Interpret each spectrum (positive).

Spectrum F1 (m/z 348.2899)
58.066	14	C3H8N+
75.027	3
75.936	2
81.070	4	C6H9+
91.054	49	C7H7+
95.049	3	C6H7O+
96.931	2
109.064	2
131.085	4	C10H11+
133.100	3	C10H13+
149.097	2	C10H13O+ (C12H25NO lost)
205.143	3
239.179	3
256.227	28	C15H30NO2+ (C7H8 lost)
257.118	5
257.190	4
267.174	3
285.185	10
300.159	4
303.196	11
318.171	5
331.192	6
348.290	100	C22H38NO2+ (precursor)
Annotation: Ion C22H38NO2+, likely [M]+ of C22H38NO2; structure open. This scan alone may not settle the call. Elutes at 4.7 min.
Structure candidates for C22H38NO2 [M]+, most likely first: C[N+](C)(CCCCCCCCCCCCC(=O)O)Cc1ccccc1 (in silico): 17% | something else: 83%

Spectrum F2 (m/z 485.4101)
58.066	28	C3H8N+
66.026	1
81.070	3	C6H9+
93.070	4	C7H9+
95.086	4	C7H11+
105.070	2	C8H9+
107.085	4	C8H11+
109.101	2	C8H13+
119.085	4	C9H11+
121.101	7	C9H13+
123.117	2	C9H15+
145.101	4	C11H13+
147.117	4	C11H15+
148.112	9	C10H14N+
150.916	2
159.116	2	C12H15+
171.116	2
173.133	3	C13H17+
175.148	2	C13H19+
199.149	2	C15H19+
223.112	2	C16H15O+
413.305	10
414.309	8
428.353	20	C28H46NO2+ (C3H7N lost)
432.318	3
455.051	2
476.118	2
485.411	100	C31H53N2O2+ (precursor)
Annotation: Ion formula probably C31H53N2O2+. Elutes at 4.8 min.

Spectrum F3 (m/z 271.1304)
56.965	10
81.070	16	C6H9+ (C9H11NaO3 lost)
95.085	19	C7H11+ (C8H9NaO3 lost)
107.085	15	C8H11+ (C7H9NaO3 lost)
109.101	16	C8H13+ (C7H7NaO3 lost)
119.086	39	C9H11+ (C6H9NaO3 lost)
131.086	16	C10H11+ (C5H9NaO3 lost)
133.101	13	C10H13+ (C5H7NaO3 lost)
143.086	18	C11H11+ (C4H9NaO3 lost)
145.102	41	C11H13+ (C4H7NaO3 lost)
147.117	39	C11H15+ (C4H5NaO3 lost)
149.133	12	C11H17+ (C4H3NaO3 lost)
151.845	10
157.101	20	C12H13+ (C3H7NaO3 lost)
159.117	14	C12H15+ (C3H5NaO3 lost)
161.132	24	C12H17+ (C3H3NaO3 lost)
171.117	16	C13H15+ (C2H5NaO3 lost)
173.133	74	C13H17+ (C2H3NaO3 lost)
181.137	11
183.117	20	C14H15+ (CH5NaO3 lost)
187.147	13
197.133	41	C15H17+ (H3NaO3 lost)
211.148	13
213.163	38
225.166	14
243.211	17
253.194	100
271.131	77	C15H20NaO3+ (precursor)
Annotation: Ion formula probably C15H20NaO3+. This scan alone may not settle the call. Elutes at 4.8 min.

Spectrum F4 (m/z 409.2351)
69.070	3	C5H9+
81.070	11	C6H9+
95.085	3	C7H11+
97.101	3	C7H13+
109.101	3	C8H13+
119.085	3	C9H11+
121.101	3	C9H13+
123.117	4	C9H15+
131.086	4	C10H11+
135.117	4	C10H15+
145.101	4	C11H13+
147.117	4	C11H15+
157.101	4	C12H13+
159.117	11	C12H15+
187.149	3	C14H19+
199.147	4
204.923	3
211.148	5	C16H19+ (C8H15NaO4 lost)
213.164	3	C16H21+ (C8H13NaO4 lost)
253.196	4	C19H25+ (C5H9NaO4 lost)
409.234	100	C24H34NaO4+ (precursor)
Annotation: Ion formula probably C24H34NaO4+. This scan alone may not settle the call. Elutes at 4.8 min.
Structure candidates for C24H34O4 [M+Na]+, most likely first: 12alpha-hydroxy-3-oxochola-4,6-dien-24-oate, CC(CCC(=O)O)C1CCC2C3C=CC4=CC(=O)CCC4(C)C3CC(O)C12C: 14% | Algestone acetonide, CC(=O)C12OC(C)(C)OC1CC1C3CCC4=CC(=O)CCC4(C)C3CCC12C: 3% | something else: 83%

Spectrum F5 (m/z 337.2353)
60.003	7
81.070	9	C6H9+
95.086	16	C7H11+
107.086	9	C8H11+
109.101	11	C8H13+
121.102	11	C9H13+
125.096	8	C8H13O+
126.129	6
139.015	7
165.127	7	C11H17O+ (C7H17NaO3 lost)
187.147	8
211.150	11
227.143	9
231.994	8
241.158	7
319.225	10	C18H32NaO3+ (H2O lost)
337.237	100	C18H34NaO4+ (precursor)
Annotation: Ion formula probably C18H34NaO4+. Elutes at 4.8 min.
Structure candidates for C18H34O4 [M+Na]+, most likely first: 18-hydroxy-(9,10)-epoxy-octadecanoate, O=C(O)CCCCCCCC1OC1CCCCCCCCO: 29% | something else: 71%

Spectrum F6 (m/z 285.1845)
93.070	9	C7H9+ (C12H16O2 lost)
95.086	5	C7H11+ (C12H14O2 lost)
109.101	15	C8H13+ (C11H12O2 lost)
119.085	7	C9H11+ (C10H14O2 lost)
133.102	6	C10H13+ (C9H12O2 lost)
147.081	7	C10H11O+ (C9H14O lost)
149.133	5	C11H17+ (C8H8O2 lost)
157.102	6	C12H13+ (C7H12O2 lost)
163.076	19	C10H11O2+ (C9H14 lost)
165.018	44
169.101	6	C13H13+ (C6H12O2 lost)
175.112	30	C12H15O+ (C7H10O lost)
183.029	53
183.117	5	C14H15+ (C5H10O2 lost)
185.133	5	C14H17+ (C5H8O2 lost)
194.878	5
197.097	5	C14H13O+ (C5H12O lost)
197.132	8	C15H17+ (C4H8O2 lost)
199.111	8	C14H15O+ (C5H10O lost)
211.112	5	C15H15O+ (C4H10O lost)
225.129	6	C16H17O+ (C3H8O lost)
225.164	7	C17H21+ (C2H4O2 lost)
239.180	16	C18H23+ (CH2O2 lost)
243.175	6	C17H23O+ (C2H2O lost)
249.165	5	C19H21+ (2 H2O lost)
257.153	5	C17H21O2+ (C2H4 lost)
267.175	25	C19H23O+ (H2O lost)
285.185	100	C19H25O2+ (precursor)
Annotation: Composition C19H25O2+; not identified further. Elutes at 4.9 min.
Structure candidates for C19H26O3 [M+H-H2O]+, most likely first: formestane, CC12CCC3C(CCC4=C(O)C(=O)CCC43C)C1CCC2=O: 15% | something else: 85%

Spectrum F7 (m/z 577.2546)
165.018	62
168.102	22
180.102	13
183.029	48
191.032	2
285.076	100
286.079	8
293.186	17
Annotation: Formula candidates: C32H37N2O8+ (91% of fragment height). Elutes at 4.9 min.

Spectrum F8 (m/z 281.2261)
67.055	8	C5H7+
81.070	12	C6H9+
93.070	9	C7H9+ (C14H20 lost)
95.086	17	C7H11+ (C14H18 lost)
105.070	7	C8H9+ (C13H20 lost)
107.086	5	C8H11+ (C13H18 lost)
109.101	13	C8H13+ (C13H16 lost)
119.085	8	C9H11+ (C12H18 lost)
121.101	4	C9H13+ (C12H16 lost)
123.117	4	C9H15+ (C12H14 lost)
133.101	8	C10H13+ (C11H16 lost)
135.117	4	C10H15+ (C11H14 lost)
143.086	8	C11H11+ (C10H18 lost)
145.101	3	C11H13+ (C10H16 lost)
147.117	3	C11H15+ (C10H14 lost)
157.101	13	C12H13+ (C9H16 lost)
159.117	10	C12H15+ (C9H14 lost)
161.133	3	C12H17+ (C9H12 lost)
171.117	11	C13H15+ (C8H14 lost)
185.133	12	C14H17+ (C7H12 lost)
187.148	4	C14H19+ (C7H10 lost)
199.148	5	C15H19+ (C6H10 lost)
211.149	10	C16H19+ (C5H10 lost)
213.163	3
225.164	11	C17H21+ (C4H8 lost)
239.181	3	C18H23+ (C3H6 lost)
263.164	8
281.226	100	C21H29+ (precursor)
Annotation: Ion formula probably C21H29+. Elutes at 4.9 min.

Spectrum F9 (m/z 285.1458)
95.086	3	C7H11+ (C9H11NaO3 lost)
109.101	2	C8H13+ (C8H9NaO3 lost)
131.086	11	C10H11+ (C6H11NaO3 lost)
133.101	9	C10H13+ (C6H9NaO3 lost)
145.102	2	C11H13+ (C5H9NaO3 lost)
157.102	3	C12H13+ (C4H9NaO3 lost)
161.109	2
183.117	2	C14H15+ (C2H7NaO3 lost)
197.133	2	C15H17+ (CH5NaO3 lost)
211.150	2
225.164	2
239.180	7
240.233	3
245.078	9
246.060	2
267.174	2
285.146	100	C16H22NaO3+ (precursor)
Annotation: Ion formula probably C16H22NaO3+. This ion alone may not settle the call. Elutes at 5.0 min.

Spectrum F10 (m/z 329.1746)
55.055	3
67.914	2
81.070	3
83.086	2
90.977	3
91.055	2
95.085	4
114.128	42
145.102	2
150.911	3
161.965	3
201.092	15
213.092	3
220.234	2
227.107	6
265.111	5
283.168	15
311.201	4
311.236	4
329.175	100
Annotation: Ion formula probably C20H25O4+. Elutes at 5.0 min.

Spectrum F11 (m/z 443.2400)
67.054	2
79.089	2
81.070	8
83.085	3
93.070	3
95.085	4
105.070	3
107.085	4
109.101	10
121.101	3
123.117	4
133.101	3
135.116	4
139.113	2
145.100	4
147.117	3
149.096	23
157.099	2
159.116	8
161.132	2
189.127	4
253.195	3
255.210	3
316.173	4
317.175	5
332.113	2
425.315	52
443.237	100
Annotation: Small ions: 149.096 C10H13O+, 147.117 C11H15+, 135.116 C10H15+, 123.117 C9H15+, 109.101 C8H13+, 107.085 C8H11+, 105.070 C8H9+, 95.085 C7H11+, 93.070 C7H9+, 83.085 C6H11+, 81.070 C6H9+. Elutes at 5.1 min.

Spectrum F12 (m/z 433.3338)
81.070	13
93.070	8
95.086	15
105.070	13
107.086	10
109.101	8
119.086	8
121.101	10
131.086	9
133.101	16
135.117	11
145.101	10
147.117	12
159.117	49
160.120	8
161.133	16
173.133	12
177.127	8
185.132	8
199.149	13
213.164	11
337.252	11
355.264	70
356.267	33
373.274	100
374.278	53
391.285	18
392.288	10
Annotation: Small ions: 173.133 C13H17+, 161.133 C12H17+, 159.117 C12H15+, 147.117 C11H15+, 145.101 C11H13+, 135.117 C10H15+, 133.101 C10H13+, 131.086 C10H11+, 121.101 C9H13+, 119.086 C9H11+, 109.101 C8H13+, 107.086 C8H11+, 105.070 C8H9+, 95.086 C7H11+, 93.070 C7H9+, 81.070 C6H9+. Elutes at 5.2 min.

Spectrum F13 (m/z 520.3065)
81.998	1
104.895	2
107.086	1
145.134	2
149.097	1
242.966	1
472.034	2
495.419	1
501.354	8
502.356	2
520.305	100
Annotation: Small ions: 149.097 C10H13O+, 145.134 C7H17N2O+, 107.086 C8H11+. Elutes at 5.3 min.

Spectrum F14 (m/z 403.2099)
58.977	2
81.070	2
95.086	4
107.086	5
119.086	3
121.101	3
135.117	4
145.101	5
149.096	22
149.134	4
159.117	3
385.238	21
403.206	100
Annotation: Small ions: 159.117 C12H15+, 145.101 C11H13+, 135.117 C10H15+, 121.101 C9H13+, 119.086 C9H11+, 107.086 C8H11+, 95.086 C7H11+, 81.070 C6H9+. Elutes at 5.3 min.

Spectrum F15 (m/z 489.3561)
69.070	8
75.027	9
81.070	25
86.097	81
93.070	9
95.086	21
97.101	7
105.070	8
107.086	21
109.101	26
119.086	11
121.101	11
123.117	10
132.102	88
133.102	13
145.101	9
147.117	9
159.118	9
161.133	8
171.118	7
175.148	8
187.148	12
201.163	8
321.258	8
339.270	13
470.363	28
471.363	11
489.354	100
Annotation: Small ions: 161.133 C12H17+, 159.118 C12H15+, 147.117 C11H15+, 145.101 C11H13+, 133.102 C10H13+, 132.102 C6H14NO2+, 123.117 C9H15+, 121.101 C9H13+, 119.086 C9H11+, 109.101 C8H13+, 107.086 C8H11+, 105.070 C8H9+, 97.101 C7H13+, 95.086 C7H11+, 93.070 C7H9+, 86.097 C5H12N+, 81.070 C6H9+, 69.070 C5H9+. Possible markers: 86.097 (leucine or isoleucine immonium). Elutes at 5.3 min.

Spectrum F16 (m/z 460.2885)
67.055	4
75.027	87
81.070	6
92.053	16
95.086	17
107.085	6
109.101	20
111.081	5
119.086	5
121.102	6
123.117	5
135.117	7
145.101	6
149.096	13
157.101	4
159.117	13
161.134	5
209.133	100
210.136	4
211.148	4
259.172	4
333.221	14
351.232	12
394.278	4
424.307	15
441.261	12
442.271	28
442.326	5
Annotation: Formula candidates: C27H42NO3S+ (84% of fragment height). Small ions: 159.117 C12H15+, 149.096 C10H13O+, 145.101 C11H13+, 135.117 C10H15+, 121.102 C9H13+, 119.086 C9H11+, 111.081 C7H11O+, 109.101 C8H13+, 107.085 C8H11+, 95.086 C7H11+, 81.070 C6H9+. Elutes at 5.4 min.

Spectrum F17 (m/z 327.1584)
81.070	12	C6H9+
93.070	8	C7H9+
95.086	20	C7H11+
105.070	6	C8H9+
107.086	21	C8H11+
109.101	8	C8H13+
119.086	16	C9H11+
121.101	12	C9H13+
131.086	6	C10H11+ (C10H12O4 lost)
133.101	7	C10H13+ (C10H10O4 lost)
135.117	6	C10H15+ (C10H8O4 lost)
145.102	6	C11H13+ (C9H10O4 lost)
147.117	22	C11H15+ (C9H8O4 lost)
159.117	13	C12H15+ (C8H8O4 lost)
161.133	19	C12H17+ (C8H6O4 lost)
199.149	18	C15H19+ (C5H4O4 lost)
201.164	24
202.084	41
213.165	13	C16H21+ (C4H2O4 lost)
215.180	37
216.183	29
238.098	7
239.107	20	C16H15O2+ (C4H8O2 lost)
281.154	63	C19H21O2+ (CH2O2 lost)
283.171	8
299.164	100	C19H23O3+ (CO lost)
309.257	47
327.160	67	C20H23O4+ (precursor)
Annotation: Ion formula probably C20H23O4+. Elutes at 5.4 min.

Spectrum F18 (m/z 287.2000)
69.070	7	C5H9+
81.070	22	C6H9+
83.086	8	C6H11+
93.070	21	C7H9+ (C12H18O2 lost)
95.086	23	C7H11+ (C12H16O2 lost)
105.070	13	C8H9+ (C11H18O2 lost)
107.086	18	C8H11+ (C11H16O2 lost)
109.101	17	C8H13+ (C11H14O2 lost)
119.086	7	C9H11+ (C10H16O2 lost)
131.086	8	C10H11+ (C9H16O2 lost)
133.102	15	C10H13+ (C9H14O2 lost)
143.086	6	C11H11+ (C8H16O2 lost)
145.101	17	C11H13+ (C8H14O2 lost)
147.117	21	C11H15+ (C8H12O2 lost)
149.133	17	C11H17+ (C8H10O2 lost)
157.102	6	C12H13+ (C7H14O2 lost)
159.081	7	C11H11O+ (C8H16O lost)
159.117	14	C12H15+ (C7H12O2 lost)
185.133	17	C14H17+ (C5H10O2 lost)
199.148	7	C15H19+ (C4H8O2 lost)
201.164	18	C15H21+ (C4H6O2 lost)
213.164	21	C16H21+ (C3H6O2 lost)
215.120	19
224.125	50
233.129	23
241.196	37	C18H25+ (CH2O2 lost)
269.191	17	C19H25O+ (H2O lost)
287.201	100	C19H27O2+ (precursor)
Annotation: Composition C19H27O2+; not identified further. Elutes at 5.4 min.

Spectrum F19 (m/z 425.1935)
58.956	4
59.081	4
62.060	7
68.058	4
69.070	6	C5H9+
81.070	11	C6H9+
90.977	5
93.070	5	C7H9+
95.086	9	C7H11+
95.094	4
97.101	5	C7H13+
107.085	5	C8H11+
109.101	31	C8H13+
121.101	10	C9H13+
123.117	5	C9H15+
133.101	8	C10H13+
145.101	6	C11H13+
147.117	6	C11H15+
149.096	56	C10H13O+
159.117	8	C12H15+
161.133	6	C12H17+
173.134	6
189.128	27	C13H17O+
285.243	30
301.215	8
425.193	100	C23H30NaO6+ (precursor)
Annotation: Ion formula probably C23H30NaO6+. This ion alone may not settle the call. Elutes at 5.6 min.

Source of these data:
Sample origin: Rattus norvegicus
Acquired on: Q Exactive
Preparation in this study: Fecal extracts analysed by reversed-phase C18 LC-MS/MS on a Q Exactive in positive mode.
Setting: chronic disruption of rhythms
Treatment: prebiotic diet
Material: feces
Dataset: ONR Primary - Rat - fecal
Repository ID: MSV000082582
